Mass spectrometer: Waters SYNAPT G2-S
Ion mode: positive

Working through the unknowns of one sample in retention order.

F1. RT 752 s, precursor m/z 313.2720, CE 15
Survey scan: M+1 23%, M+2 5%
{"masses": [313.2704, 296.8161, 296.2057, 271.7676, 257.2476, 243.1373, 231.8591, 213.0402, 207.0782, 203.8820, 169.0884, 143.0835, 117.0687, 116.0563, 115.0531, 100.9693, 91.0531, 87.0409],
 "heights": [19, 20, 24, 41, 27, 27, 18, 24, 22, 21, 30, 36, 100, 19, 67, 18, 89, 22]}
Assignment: Candidate ion formulas, none certain: C19H37O3+ (37% of fragment height). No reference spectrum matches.

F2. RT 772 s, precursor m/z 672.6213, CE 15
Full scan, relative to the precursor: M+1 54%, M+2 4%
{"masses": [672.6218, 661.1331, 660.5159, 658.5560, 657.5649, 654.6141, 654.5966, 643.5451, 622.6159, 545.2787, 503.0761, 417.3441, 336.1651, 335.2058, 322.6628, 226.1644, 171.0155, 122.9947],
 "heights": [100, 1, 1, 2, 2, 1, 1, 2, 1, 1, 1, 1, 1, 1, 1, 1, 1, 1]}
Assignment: Composition C42H83NNaO3+; not identified further. Another ion of the same compound would help confirm this.

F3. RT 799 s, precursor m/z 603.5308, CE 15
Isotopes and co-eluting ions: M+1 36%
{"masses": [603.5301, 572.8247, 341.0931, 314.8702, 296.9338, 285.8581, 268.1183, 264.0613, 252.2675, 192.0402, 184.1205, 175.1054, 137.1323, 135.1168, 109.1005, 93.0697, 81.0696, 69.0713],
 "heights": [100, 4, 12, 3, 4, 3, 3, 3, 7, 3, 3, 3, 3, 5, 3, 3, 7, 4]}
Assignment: No formula scored well. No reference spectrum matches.
